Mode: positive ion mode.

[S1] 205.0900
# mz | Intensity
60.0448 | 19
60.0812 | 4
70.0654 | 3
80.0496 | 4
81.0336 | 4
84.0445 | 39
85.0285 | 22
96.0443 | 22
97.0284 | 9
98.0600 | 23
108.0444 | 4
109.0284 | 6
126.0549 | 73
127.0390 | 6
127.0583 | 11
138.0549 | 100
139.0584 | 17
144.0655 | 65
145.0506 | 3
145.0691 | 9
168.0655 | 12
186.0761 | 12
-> [M+H-H2O]+ of C8H15NO6; best candidate, uncertain: N-acetylglucosamine, CC(=O)NC1C(O)OC(CO)C(O)C1O. The selected precursor is its M+1 isotope peak. Estimated probability 0.54. It comes off at 0.3 min.

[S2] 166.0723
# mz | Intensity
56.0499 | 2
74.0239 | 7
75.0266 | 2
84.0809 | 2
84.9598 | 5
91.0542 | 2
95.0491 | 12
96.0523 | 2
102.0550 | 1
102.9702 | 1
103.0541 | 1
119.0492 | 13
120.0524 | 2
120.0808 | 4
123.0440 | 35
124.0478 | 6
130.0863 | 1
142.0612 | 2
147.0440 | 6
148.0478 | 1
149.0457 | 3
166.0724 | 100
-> Tentative composition C6H8N5O+. It comes off at 0.3 min.

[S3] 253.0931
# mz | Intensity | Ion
70.0654 | 3 | 
84.0809 | 5 | C5H10N+ (loss of C5H3N3O4)
86.0965 | 4 | 
87.0441 | 2 | 
117.0548 | 3 | 
118.0652 | 7 | C8H8N+ (loss of C2H5N3O4)
120.0808 | 17 | C8H10N+ (loss of C2H3N3O4)
129.1023 | 2 | 
130.0864 | 2 | 
136.0757 | 4 | 
137.0459 | 100 | C5H5N4O+ (loss of C5H8O3)
138.0502 | 3 | 
144.0443 | 3 | 
161.0711 | 9 | C9H9N2O+ (loss of CH4N2O3)
167.0813 | 2 | 
172.0394 | 6 | 
176.0377 | 4 | 
182.0815 | 2 | 
207.0766 | 10 | 
208.0607 | 7 | 
-> [M+H]+ of C10H12N4O4; a weak lead is Deoxyinosine, O=c1[nH]cnc2c1ncn2C1CC(O)C(CO)O1 or something close to it. Estimated probability 0.65. It comes off at 0.4 min.
Chance of each structure for C10H12N4O4 [M+H]+: Deoxyinosine, O=c1[nH]cnc2c1ncn2C1CC(O)C(CO)O1 (38%); 1-[4-hydroxy-5-(hydroxymethyl)oxolan-2-yl]-7H-purin-6-one, O=c1c2[nH]cnc2ncn1C1CC(O)C(CO)O1 (3%); none of these (59%)

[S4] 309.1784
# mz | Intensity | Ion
70.0655 | 48 | C4H8N+
72.0810 | 100 | C4H10N+
84.0445 | 28 | C4H6NO+
84.0810 | 69 | C5H10N+
86.0965 | 89 | C5H12N+
87.0999 | 7 | 
89.1076 | 8 | C4H13N2+
102.0551 | 17 | C4H8NO2+
116.0709 | 14 | C5H10NO2+ (loss of C11H15NO2)
120.0810 | 26 | C8H10N+ (loss of C8H15NO4)
122.0714 | 8 | 
126.0221 | 13 | 
126.0548 | 7 | C6H8NO2+ (loss of C10H17NO2)
129.1022 | 41 | C6H13N2O+ (loss of C10H12O3)
130.0861 | 37 | C6H12NO2+ (loss of C10H13NO2)
147.1128 | 33 | C6H15N2O2+ (loss of C10H10O2)
153.0660 | 7 | C7H9N2O2+ (loss of C9H16O2)
177.1027 | 17 | C10H13N2O+ (loss of C6H12O3)
181.0609 | 13 | C8H9N2O3+ (loss of C8H16O)
197.1291 | 15 | C10H17N2O2+ (loss of C6H8O2)
213.1235 | 44 | C10H17N2O3+ (loss of C6H8O)
258.1449 | 7 | 
-> C16H25N2O4+; most likely C16H24N2O4 as [M+H]+. No structure assigned. Estimated probability 0.70. It comes off at 0.6 min.

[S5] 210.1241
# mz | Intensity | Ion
57.0704 | 6 | C4H9+ (loss of C6H7N3O2)
70.0654 | 20 | C4H8N+ (loss of C6H8N2O2)
84.0810 | 6 | C5H10N+ (loss of C5H6N2O2)
87.0443 | 4 | C4H7O2+ (loss of C6H9N3)
103.0542 | 6 | C8H7+ (loss of C2H9N3O2)
116.0704 | 4 | C5H10NO2+ (loss of C5H6N2)
120.0808 | 100 | C8H10N+ (loss of C2H6N2O2)
121.0844 | 8 | 
124.0761 | 3 | 
126.0219 | 14 | 
130.9666 | 7 | 
140.0816 | 4 | C6H10N3O+ (loss of C4H6O)
146.0603 | 5 | C9H8NO+ (loss of CH8N2O)
148.9774 | 12 | 
164.0706 | 5 | C9H10NO2+ (loss of CH6N2)
164.0820 | 5 | C8H10N3O+ (loss of C2H6O)
175.1190 | 23 | 
182.0671 | 6 | 
182.0817 | 8 | 
186.9680 | 10 | 
192.0658 | 6 | 
205.9278 | 4 | 
-> Tentative composition C10H16N3O2+. This ion alone may not settle the call. Estimated probability 0.57. It comes off at 0.6 min.

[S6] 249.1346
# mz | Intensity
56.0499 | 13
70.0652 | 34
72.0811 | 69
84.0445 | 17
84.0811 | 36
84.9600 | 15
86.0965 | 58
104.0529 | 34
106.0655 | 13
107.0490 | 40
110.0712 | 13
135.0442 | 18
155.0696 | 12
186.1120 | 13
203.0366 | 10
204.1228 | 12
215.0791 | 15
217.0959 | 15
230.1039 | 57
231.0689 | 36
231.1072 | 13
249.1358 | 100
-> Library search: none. Formula: undetermined. Small ions: 110.0712 C5H8N3+, 106.0655 C7H8N+, 86.0965 C5H12N+, 84.0811 C5H10N+, 84.0445 C4H6NO+, 72.0811 C4H10N+, 70.0652 C4H8N+, 56.0499 C3H6N+. It comes off at 0.6 min.

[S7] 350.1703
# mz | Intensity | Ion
70.0655 | 100 | C4H8N+
72.0809 | 7 | C4H10N+
84.0444 | 7 | C4H6NO+
84.0811 | 30 | C5H10N+
86.0920 | 5 | 
86.0967 | 31 | C5H12N+
130.0856 | 6 | C6H12NO2+
140.0706 | 6 | C7H10NO2+
141.1023 | 28 | C7H13N2O+
169.0972 | 27 | C8H13N2O2+ (loss of C9H11NO3)
187.1067 | 7 | 
208.0983 | 8 | 
248.8680 | 6 | 
258.9228 | 6 | 
279.1338 | 28 | C14H19N2O4+ (loss of C3H5NO)
350.1660 | 9 | 
-> [M+H]+ of C17H23N3O5; probably Ala-Pro-Tyr, CC(N)C(=O)N1CCCC1C(=O)NC(Cc1ccc(O)cc1)C(=O)O or a near isomer. Estimated probability 0.71. It comes off at 0.7 min.
Chance of each structure for C17H23N3O5 [M+H]+: Ala-Pro-Tyr, CC(N)C(=O)N1CCCC1C(=O)NC(Cc1ccc(O)cc1)C(=O)O (71%); none of these (29%)

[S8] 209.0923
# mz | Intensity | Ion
70.0654 | 3 | C4H8N+ (loss of C6H5NO3)
84.0809 | 3 | C5H10N+ (loss of C5H3NO3)
84.9598 | 2 | 
87.0442 | 19 | C4H7O2+ (loss of C6H6N2O)
120.0805 | 12 | C8H10N+ (loss of C2H3NO3)
123.0553 | 39 | C6H7N2O+ (loss of C4H6O2)
124.0757 | 3 | C7H10NO+ (loss of C3H3NO2)
126.0223 | 2 | 
130.0074 | 2 | 
136.0762 | 3 | C8H10NO+ (loss of C2H3NO2)
148.0187 | 2 | 
149.0599 | 7 | C9H9O2+ (loss of CH4N2O)
162.0552 | 3 | C9H8NO2+ (loss of CH5NO)
163.0864 | 3 | C9H11N2O+ (loss of CH2O2)
164.1074 | 2 | 
186.9681 | 7 | 
191.0819 | 3 | C10H11N2O2+ (loss of H2O)
191.1194 | 5 | 
192.1024 | 6 | 
203.9390 | 6 | 
204.9793 | 2 | 
209.0923 | 100 | C10H13N2O3+ precursor
-> C10H13N2O3+; most likely C10H12N2O3 as [M+H]+. No structure assigned. Estimated probability 0.89. It comes off at 0.7 min.
Chance of each structure for C10H12N2O3 [M+H]+: Allobarbital, C=CCC1(CC=C)C(=O)NC(=O)NC1=O (8%); 1-(1,5-dimethylpyrazol-3-yl)pentane-1,3,4-trione, CC(=O)C(=O)CC(=O)c1cc(C)n(C)n1 (3%); none of these (89%)

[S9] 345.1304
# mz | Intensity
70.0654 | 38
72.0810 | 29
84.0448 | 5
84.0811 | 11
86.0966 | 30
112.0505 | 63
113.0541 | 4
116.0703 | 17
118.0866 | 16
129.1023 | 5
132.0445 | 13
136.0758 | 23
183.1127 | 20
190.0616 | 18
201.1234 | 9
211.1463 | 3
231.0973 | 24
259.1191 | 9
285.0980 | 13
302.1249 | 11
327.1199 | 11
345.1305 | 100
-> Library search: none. Formula candidates: C15H17N6O4+, score 0.51. The first would be C15H16N6O4 as [M+H]+. Under C15H17N6O4+: fragments: 327.1199 C15H15N6O3+, 302.1249 C14H16N5O3+, 285.0980 C14H13N4O3+, 259.1191 C13H15N4O2+, 190.0616 C9H8N3O2+, 136.0758 C8H10NO+, 132.0445 C8H6NO+, 118.0866 C5H12NO2+, 116.0703 C5H10NO2+, 112.0505 C4H6N3O+, 86.0966 C5H12N+, 84.0811 C5H10N+, 84.0448 C4H6NO+, 72.0810 C4H10N+, 70.0654 C4H8N+. Precursor loses H2O to 327.1199, HNCO to 302.1249. It comes off at 0.8 min.

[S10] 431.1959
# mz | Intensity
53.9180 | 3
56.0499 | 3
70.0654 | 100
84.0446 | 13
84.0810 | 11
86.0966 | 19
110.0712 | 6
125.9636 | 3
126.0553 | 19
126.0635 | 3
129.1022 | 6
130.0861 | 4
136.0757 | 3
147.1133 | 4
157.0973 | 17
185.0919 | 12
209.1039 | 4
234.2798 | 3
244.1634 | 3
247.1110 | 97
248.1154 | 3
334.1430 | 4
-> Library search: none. Formula candidates: C26H27N2O4+, score 0.60; C18H31N4O6S+, score 0.16. The first would be C26H26N2O4 as [M+H]+. Under C26H27N2O4+: fragments: 334.1430 C21H20NO3+, 247.1110 C18H15O+, 185.0919 C8H13N2O3+, 157.0973 C7H13N2O2+, 129.1022 C6H13N2O+, 126.0553 C6H8NO2+, 86.0966 C5H12N+, 84.0810 C5H10N+, 84.0446 C4H6NO+, 70.0654 C4H8N+. It comes off at 0.8 min.

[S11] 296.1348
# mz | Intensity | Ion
70.0655 | 4 | 
84.0809 | 6 | C5H10N+
86.0966 | 17 | C5H12N+
164.0933 | 100 | C7H10N5+ (loss of C5H8O4)
182.1289 | 5 | C9H16N3O+ (loss of C3H2N2O3)
183.0745 | 5 | 
187.1441 | 4 | 
296.1331 | 19 | C12H18N5O4+ precursor
-> C12H18N5O4+; most likely C12H17N5O4 as [M+H]+. No structure assigned. A better scan would help confirm this. Estimated probability 0.87. It comes off at 0.9 min.
Chance of each structure for C12H17N5O4 [M+H]+: N6,N6-Dimethyladenosine, CN(C)c1ncnc2c1ncn2C1OC(CO)C(O)C1O (31%); n6-ethyladenosine, CCNc1ncnc2c1ncn2C1OC(CO)C(O)C1O (9%); none of these (60%)

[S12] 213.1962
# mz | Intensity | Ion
57.9575 | 2 | 
70.0654 | 4 | C4H8N+ (loss of C8H17NO)
72.0812 | 6 | C4H10N+ (loss of C8H15NO)
84.0807 | 11 | C5H10N+ (loss of C7H15NO)
86.0962 | 5 | C5H12N+ (loss of C7H13NO)
88.0756 | 22 | C4H10NO+ (loss of C8H15N)
109.8503 | 3 | 
122.0601 | 6 | 
131.0816 | 3 | 
140.0707 | 16 | 
142.1227 | 100 | C8H16NO+ (loss of C4H9N)
154.0862 | 5 | 
164.0715 | 3 | 
166.0612 | 6 | 
172.9405 | 23 | 
172.9553 | 4 | 
190.9521 | 27 | 
195.9585 | 5 | 
196.0973 | 7 | 
213.1961 | 72 | C12H25N2O+ precursor
-> C12H25N2O+; most likely C12H24N2O as [M+H]+. No structure assigned. Estimated probability 0.71. It comes off at 1.0 min.

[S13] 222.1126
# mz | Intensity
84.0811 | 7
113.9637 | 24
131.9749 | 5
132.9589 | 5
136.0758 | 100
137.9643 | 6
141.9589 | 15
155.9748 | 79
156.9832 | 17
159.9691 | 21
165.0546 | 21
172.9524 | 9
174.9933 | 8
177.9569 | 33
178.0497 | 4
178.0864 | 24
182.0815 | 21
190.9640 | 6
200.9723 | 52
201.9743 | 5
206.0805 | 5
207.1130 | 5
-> C12H16NO3+; most likely C12H15NO3 as [M+H]+. No structure assigned. Much of the strong signal is not assigned to this ion. It comes off at 1.1 min.

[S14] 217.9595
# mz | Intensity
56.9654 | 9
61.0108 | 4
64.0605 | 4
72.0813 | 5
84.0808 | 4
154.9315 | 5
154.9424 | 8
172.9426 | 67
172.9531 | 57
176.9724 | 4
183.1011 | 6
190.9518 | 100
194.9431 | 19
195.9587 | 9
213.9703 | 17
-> Reads as inorganic or metal-containing ion. Estimated probability 0.80. It comes off at 1.4 min.

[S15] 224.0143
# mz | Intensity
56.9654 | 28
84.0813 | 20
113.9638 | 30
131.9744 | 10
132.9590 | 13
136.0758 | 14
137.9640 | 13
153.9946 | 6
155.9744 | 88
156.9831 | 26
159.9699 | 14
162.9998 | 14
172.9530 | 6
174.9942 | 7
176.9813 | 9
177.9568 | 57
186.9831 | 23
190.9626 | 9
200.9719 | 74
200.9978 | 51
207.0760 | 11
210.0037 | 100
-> Reads as inorganic or metal-containing ion. Estimated probability 0.65. It comes off at 1.5 min.

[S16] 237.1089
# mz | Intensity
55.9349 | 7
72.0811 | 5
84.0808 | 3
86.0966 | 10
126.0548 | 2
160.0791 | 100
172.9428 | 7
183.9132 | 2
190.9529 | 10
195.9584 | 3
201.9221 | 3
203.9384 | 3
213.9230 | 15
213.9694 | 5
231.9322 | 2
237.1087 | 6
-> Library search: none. Formula candidates: C9H21N2OS2+, score 0.11. Small ions: 72.0811 C4H10N+. It comes off at 1.6 min.

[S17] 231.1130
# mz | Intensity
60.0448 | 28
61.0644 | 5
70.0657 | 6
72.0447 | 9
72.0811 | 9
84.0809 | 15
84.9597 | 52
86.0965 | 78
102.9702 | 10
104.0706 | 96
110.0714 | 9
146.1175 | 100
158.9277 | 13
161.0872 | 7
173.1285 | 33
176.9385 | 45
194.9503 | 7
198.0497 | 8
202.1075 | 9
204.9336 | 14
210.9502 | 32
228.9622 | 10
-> Ion formula C13H15N2O2+; adduct and structure open. A better scan would help confirm this. Much of the strong signal is not assigned to this ion. It comes off at 1.8 min.

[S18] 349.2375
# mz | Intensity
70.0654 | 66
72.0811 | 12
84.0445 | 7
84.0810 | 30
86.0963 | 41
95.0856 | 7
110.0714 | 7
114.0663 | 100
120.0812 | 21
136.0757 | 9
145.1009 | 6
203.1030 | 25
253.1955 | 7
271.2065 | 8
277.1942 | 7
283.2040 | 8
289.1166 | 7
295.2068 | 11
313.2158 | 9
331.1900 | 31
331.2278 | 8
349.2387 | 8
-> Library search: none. Formula: undetermined. Precursor loses 3 H2O to 295.2068. Small ions: 145.1009 C11H13+, 120.0812 C8H10N+, 95.0856 C7H11+, 86.0963 C5H12N+, 84.0810 C5H10N+, 84.0445 C4H6NO+, 72.0811 C4H10N+, 70.0654 C4H8N+. It comes off at 1.9 min.

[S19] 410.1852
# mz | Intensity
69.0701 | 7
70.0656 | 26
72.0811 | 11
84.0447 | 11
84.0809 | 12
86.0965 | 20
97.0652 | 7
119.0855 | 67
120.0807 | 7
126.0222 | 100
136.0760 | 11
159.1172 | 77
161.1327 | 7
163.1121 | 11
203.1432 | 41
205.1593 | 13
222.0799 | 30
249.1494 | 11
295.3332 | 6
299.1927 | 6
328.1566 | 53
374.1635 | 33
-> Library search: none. Formula candidates: C26H24N3O2+, score 0.34. Precursor loses 2 H2O to 374.1635. Small ions: 163.1121 C11H15O+, 161.1327 C12H17+, 159.1172 C12H15+, 136.0760 C8H10NO+, 120.0807 C8H10N+, 119.0855 C9H11+, 97.0652 C6H9O+, 86.0965 C5H12N+, 84.0809 C5H10N+, 84.0447 C4H6NO+, 72.0811 C4H10N+, 70.0656 C4H8N+, 69.0701 C5H9+. It comes off at 1.9 min.

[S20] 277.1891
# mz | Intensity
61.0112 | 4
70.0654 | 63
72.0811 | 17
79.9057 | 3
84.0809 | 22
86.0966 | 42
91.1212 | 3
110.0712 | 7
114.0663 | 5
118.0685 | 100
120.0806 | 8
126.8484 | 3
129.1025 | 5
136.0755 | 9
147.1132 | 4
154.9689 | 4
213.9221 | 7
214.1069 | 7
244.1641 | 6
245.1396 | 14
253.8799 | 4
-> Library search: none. Formula: undetermined. Small ions: 129.1025 C6H13N2O+, 120.0806 C8H10N+, 86.0966 C5H12N+, 84.0809 C5H10N+, 72.0811 C4H10N+, 70.0654 C4H8N+. It comes off at 2.1 min.

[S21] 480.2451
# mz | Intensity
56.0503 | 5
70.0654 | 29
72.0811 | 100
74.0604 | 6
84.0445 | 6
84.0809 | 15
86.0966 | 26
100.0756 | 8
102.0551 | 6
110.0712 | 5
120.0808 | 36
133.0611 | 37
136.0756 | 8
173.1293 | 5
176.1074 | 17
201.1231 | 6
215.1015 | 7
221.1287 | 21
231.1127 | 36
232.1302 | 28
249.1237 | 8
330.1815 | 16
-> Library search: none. Formula: undetermined. Small ions: 120.0808 C8H10N+, 102.0551 C4H8NO2+, 86.0966 C5H12N+, 84.0809 C5H10N+, 84.0445 C4H6NO+, 74.0604 C3H8NO+, 72.0811 C4H10N+, 70.0654 C4H8N+. It comes off at 2.1 min.

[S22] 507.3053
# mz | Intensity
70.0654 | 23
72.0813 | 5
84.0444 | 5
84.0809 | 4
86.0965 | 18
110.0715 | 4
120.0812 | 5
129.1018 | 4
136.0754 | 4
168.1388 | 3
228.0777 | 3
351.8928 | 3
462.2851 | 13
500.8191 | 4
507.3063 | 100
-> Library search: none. Formula candidates: C27H43N2O7+, score 0.26. Precursor loses CH3NO to 462.2851. Small ions: 168.1388 C10H18NO+, 120.0812 C8H10N+, 86.0965 C5H12N+, 84.0809 C5H10N+, 84.0444 C4H6NO+, 72.0813 C4H10N+, 70.0654 C4H8N+. It comes off at 2.1 min.
